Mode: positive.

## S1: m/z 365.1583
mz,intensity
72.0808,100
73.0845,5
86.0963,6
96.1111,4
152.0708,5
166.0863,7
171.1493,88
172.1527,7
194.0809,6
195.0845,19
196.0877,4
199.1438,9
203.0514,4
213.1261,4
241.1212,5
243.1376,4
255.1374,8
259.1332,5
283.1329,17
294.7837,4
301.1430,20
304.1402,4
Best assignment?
Losses from the precursor: CH2O2 + H2O to 301.1430. By mass alone: 171.1493 C9H19N2O+, 166.0863 C9H12NO2+, 86.0963 C5H12N+, 72.0808 C4H10N+. Tentative formulas, best first: C12H25N6O5S+ (score 0.14, explains 84%). Elutes at 200 s.

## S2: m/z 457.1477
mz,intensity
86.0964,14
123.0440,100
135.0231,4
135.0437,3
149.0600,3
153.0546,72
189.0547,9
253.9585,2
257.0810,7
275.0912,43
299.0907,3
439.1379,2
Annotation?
By mass alone: 153.0546 C8H9O3+, 123.0440 C7H7O2+, 86.0964 C5H12N+. Elutes at 204 s.

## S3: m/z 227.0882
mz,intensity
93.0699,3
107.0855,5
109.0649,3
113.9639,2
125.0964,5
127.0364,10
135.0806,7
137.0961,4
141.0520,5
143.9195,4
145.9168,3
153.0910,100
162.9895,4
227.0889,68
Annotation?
Best ion formula, uncertain: C9H16NaO5+. Another ion of the same compound would help confirm this. Confidence 0.60. Elutes at 211 s.
Peak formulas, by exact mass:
  107.0855: C8H11+ loss of CH5NaO5
  125.0964: C8H13O+ loss of CH3NaO4
  127.0364: C4H8NaO3+ loss of C5H8O2
  135.0806: C9H11O+ loss of H5NaO4
  141.0520: C5H10NaO3+ loss of C4H6O2
  153.0910: C9H13O2+ loss of H3NaO3
  227.0889: C9H16NaO5+ precursor

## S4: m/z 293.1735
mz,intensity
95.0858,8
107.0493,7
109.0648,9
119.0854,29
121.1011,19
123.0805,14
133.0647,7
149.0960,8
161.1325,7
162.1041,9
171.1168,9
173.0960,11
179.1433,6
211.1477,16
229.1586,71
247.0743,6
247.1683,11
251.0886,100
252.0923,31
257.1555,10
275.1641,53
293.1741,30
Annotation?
Ion C17H25O4+, likely [M+H]+ of C17H24O4; structure open. Confidence 0.88. Elutes at 224 s.
Peak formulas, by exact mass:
  95.0858: C7H11+ loss of C10H14O4
  107.0493: C7H7O+ loss of C10H18O3
  109.0648: C7H9O+ loss of C10H16O3
  119.0854: C9H11+ loss of C8H14O4
  121.1011: C9H13+ loss of C8H12O4
  123.0805: C8H11O+ loss of C9H14O3
  133.0647: C9H9O+ loss of C8H16O3
  149.0960: C10H13O+ loss of C7H12O3
  161.1325: C12H17+ loss of C5H8O4
  171.1168: C13H15+ loss of C4H10O4
  173.0960: C12H13O+ loss of C5H12O3
  179.1433: C12H19O+ loss of C5H6O3
  211.1477: C16H19+ loss of CH6O4
  229.1586: C16H21O+ loss of CH2O2 + H2O
  247.1683: C16H23O2+ loss of CH2O2
  275.1641: C17H23O3+ loss of H2O
  293.1741: C17H25O4+ precursor
Chance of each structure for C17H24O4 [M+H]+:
  35% CC1(C(=O)O)CCCC2(C)C3CCC(=O)C=C3C(O)CC12
  10% CC1(C(=O)O)CCCC2(C)C1CCC1=CC(=O)CCC12O
  5% CC1(C(=O)O)CCCC2(C)C1CCC13OC1C(=O)CCC23
  50% other

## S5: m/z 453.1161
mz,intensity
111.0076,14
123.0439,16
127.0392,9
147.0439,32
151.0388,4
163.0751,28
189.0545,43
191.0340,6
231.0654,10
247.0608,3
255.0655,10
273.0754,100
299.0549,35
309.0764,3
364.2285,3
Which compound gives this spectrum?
Best ion formula, uncertain: C24H21O9+. Confidence 0.77. Elutes at 234 s.
Peak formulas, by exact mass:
  111.0076: C5H3O3+
  123.0439: C7H7O2+
  127.0392: C6H7O3+
  147.0439: C9H7O2+
  163.0751: C10H11O2+
  189.0545: C11H9O3+
  191.0340: C10H7O4+
  231.0654: C13H11O4+
  255.0655: C15H11O4+ loss of C9H10O5
  273.0754: C15H13O5+ loss of C9H8O4
  299.0549: C16H11O6+ loss of C8H10O3

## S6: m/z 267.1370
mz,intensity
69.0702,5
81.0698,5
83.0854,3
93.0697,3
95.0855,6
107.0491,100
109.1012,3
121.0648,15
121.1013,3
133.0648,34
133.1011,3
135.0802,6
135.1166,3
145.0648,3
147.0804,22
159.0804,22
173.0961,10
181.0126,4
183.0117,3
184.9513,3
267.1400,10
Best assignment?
Ion C18H19O2+, likely [M+H]+ of C18H18O2; structure open. Confidence 0.76. Elutes at 254 s.
Peak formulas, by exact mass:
  69.0702: C5H9+ loss of C13H10O2
  81.0698: C6H9+ loss of C12H10O2
  95.0855: C7H11+ loss of C11H8O2
  107.0491: C7H7O+ loss of C11H12O
  121.0648: C8H9O+ loss of C10H10O
  133.0648: C9H9O+ loss of C9H10O
  135.0802: C9H11O+ loss of C9H8O
  147.0804: C10H11O+ loss of C8H8O
  159.0804: C11H11O+ loss of C7H8O
  173.0961: C12H13O+ loss of C6H6O
  267.1400: C18H19O2+ precursor
Chance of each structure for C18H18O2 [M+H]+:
  8% 4b,5,6,10b,11,12-hexahydrochrysene-2,8-diol, Oc1ccc2c(c1)CCC1c3ccc(O)cc3CCC21
  5% Oc1ccc2c(c1)CCC1(C2)Cc2ccc(O)cc2C1
  4% Oc1ccc2c(c1)CC1(CC2)Cc2ccc(O)cc2C1
  83% other

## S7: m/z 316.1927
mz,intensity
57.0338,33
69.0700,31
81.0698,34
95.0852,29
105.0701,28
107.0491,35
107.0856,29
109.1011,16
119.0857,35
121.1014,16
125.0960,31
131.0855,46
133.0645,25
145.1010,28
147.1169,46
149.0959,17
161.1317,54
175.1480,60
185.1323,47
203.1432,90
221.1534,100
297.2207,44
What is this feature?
Best ion formula, uncertain: C16H30NO3S+. Confidence 0.81. Elutes at 255 s.
Peak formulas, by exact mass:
  57.0338: C3H5O+
  69.0700: C5H9+
  81.0698: C6H9+
  95.0852: C7H11+
  105.0701: C8H9+
  107.0491: C7H7O+
  107.0856: C8H11+
  109.1011: C8H13+
  119.0857: C9H11+ loss of C7H19NO3S
  121.1014: C9H13+ loss of C7H17NO3S
  125.0960: C8H13O+ loss of C8H17NO2S
  131.0855: C10H11+ loss of C6H19NO3S
  133.0645: C9H9O+ loss of C7H21NO2S
  145.1010: C11H13+ loss of C5H17NO3S
  147.1169: C11H15+ loss of C5H15NO3S
  149.0959: C10H13O+ loss of C6H17NO2S
  161.1317: C12H17+ loss of C4H13NO3S
  175.1480: C13H19+ loss of C3H11NO3S
  185.1323: C14H17+ loss of C2H13NO3S
  203.1432: C14H19O+ loss of C2H11NO2S
  221.1534: C14H21O2+ loss of C2H9NOS

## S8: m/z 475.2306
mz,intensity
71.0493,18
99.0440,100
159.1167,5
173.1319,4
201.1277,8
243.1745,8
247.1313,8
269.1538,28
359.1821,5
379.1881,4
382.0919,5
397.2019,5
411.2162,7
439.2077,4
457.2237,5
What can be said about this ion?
Best ion formula, uncertain: C26H35O8+. Confidence 0.77. Elutes at 262 s.
Peak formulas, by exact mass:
  71.0493: C4H7O+
  99.0440: C5H7O2+
  159.1167: C12H15+
  173.1319: C13H17+
  201.1277: C14H17O+
  243.1745: C17H23O+
  269.1538: C18H21O2+
  397.2019: C24H29O5+ loss of C2H6O3
  411.2162: C25H31O5+ loss of CH2O2 + H2O

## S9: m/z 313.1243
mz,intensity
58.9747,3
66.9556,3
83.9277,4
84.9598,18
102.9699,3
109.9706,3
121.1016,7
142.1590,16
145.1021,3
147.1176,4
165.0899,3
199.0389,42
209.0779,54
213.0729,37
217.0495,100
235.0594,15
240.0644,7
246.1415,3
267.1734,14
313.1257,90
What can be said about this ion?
Best ion formula, uncertain: C13H22NaO7+. This spectrum alone may not be enough to confirm it. Elutes at 273 s.

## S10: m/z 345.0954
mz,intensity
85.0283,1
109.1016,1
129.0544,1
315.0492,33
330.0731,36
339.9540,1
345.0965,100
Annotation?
Likely Pachypodol, COc1cc(O)c2c(=O)c(OC)c(-c3ccc(O)c(OC)c3)oc2c1 or a close isomer (C18H16O7, [M+H]+). Class: Flavonoids. Confidence 0.84. Elutes at 337 s.
Peak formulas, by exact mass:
  315.0492: C16H11O7+ loss of C2H6
  330.0731: C17H14O7+•
  345.0965: C18H17O7+ precursor
Chance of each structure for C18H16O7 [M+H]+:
  49% Pachypodol, COc1cc(O)c2c(=O)c(OC)c(-c3ccc(O)c(OC)c3)oc2c1
  11% Ayanin, COc1cc(O)c2c(=O)c(OC)c(-c3ccc(OC)c(O)c3)oc2c1
  40% other

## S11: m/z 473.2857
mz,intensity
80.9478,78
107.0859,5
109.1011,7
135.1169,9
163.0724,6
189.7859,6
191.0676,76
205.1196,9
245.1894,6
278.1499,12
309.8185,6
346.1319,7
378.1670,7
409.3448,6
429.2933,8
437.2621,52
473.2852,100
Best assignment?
Best ion formula, uncertain: C26H42NaO6+. Another ion of the same compound would help confirm this. Elutes at 364 s.

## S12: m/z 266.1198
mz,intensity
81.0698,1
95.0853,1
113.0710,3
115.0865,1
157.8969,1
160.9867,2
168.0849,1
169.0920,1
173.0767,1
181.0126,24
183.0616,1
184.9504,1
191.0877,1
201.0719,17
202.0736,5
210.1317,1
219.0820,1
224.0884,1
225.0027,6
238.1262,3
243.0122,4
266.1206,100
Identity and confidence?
Losses from the precursor: CO to 238.1262. Elutes at 368 s.

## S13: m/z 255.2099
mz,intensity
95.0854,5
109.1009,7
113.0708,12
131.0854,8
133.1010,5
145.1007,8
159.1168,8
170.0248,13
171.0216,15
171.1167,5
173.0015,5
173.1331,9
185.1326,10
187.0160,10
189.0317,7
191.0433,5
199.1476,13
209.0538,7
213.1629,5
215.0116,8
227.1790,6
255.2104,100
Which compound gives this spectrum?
Best ion formula, uncertain: C19H27+. This scan alone may not settle the call. Confidence 0.84. Elutes at 386 s.
Peak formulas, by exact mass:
  95.0854: C7H11+ loss of C12H16
  109.1009: C8H13+ loss of C11H14
  131.0854: C10H11+ loss of C9H16
  133.1010: C10H13+ loss of C9H14
  145.1007: C11H13+ loss of C8H14
  159.1168: C12H15+ loss of C7H12
  171.1167: C13H15+ loss of C6H12
  173.1331: C13H17+ loss of C6H10
  185.1326: C14H17+ loss of C5H10
  199.1476: C15H19+ loss of C4H8
  213.1629: C16H21+ loss of C3H6
  227.1790: C17H23+ loss of C2H4
  255.2104: C19H27+ precursor

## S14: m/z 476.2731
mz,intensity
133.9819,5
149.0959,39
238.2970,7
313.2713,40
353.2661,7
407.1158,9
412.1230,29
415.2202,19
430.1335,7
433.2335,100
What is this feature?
Likely the lipid LPE 16:0 (C21H44NO7P, [M+Na]+). Confidence 0.71. Elutes at 418 s.
Peak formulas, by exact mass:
  149.0959: C10H13O+
  353.2661: C19H38NaO4+ loss of C2H6NO3P
  433.2335: C19H39NaO7P+ loss of C2H5N

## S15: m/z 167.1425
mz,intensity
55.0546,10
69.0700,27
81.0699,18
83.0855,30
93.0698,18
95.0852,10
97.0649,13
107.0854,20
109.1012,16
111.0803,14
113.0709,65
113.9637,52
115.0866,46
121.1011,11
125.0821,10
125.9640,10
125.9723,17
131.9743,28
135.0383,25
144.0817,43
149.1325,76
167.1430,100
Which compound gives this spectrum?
The ion is C11H19O+. Elutes at 465 s.

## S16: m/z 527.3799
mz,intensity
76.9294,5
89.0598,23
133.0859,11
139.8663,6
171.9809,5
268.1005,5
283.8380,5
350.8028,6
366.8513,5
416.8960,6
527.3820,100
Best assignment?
By mass alone: 133.0859 C6H13O3+, 89.0598 C4H9O2+. Elutes at 494 s.

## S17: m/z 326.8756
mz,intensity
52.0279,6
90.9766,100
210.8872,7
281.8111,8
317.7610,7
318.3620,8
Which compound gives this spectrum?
Likely inorganic or metal-containing ion. Confidence 0.65. Elutes at 624 s.

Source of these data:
Species: Mandrillus sphinx
Acquired on: Q Exactive
Preparation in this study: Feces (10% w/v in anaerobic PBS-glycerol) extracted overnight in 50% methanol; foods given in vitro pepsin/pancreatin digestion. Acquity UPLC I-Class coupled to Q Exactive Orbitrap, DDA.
Extract: 50% methanol
Method: LC-MS/MS, Q Exactive, DDA
Material: feces
Title: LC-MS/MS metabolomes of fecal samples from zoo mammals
Keywords: Feces
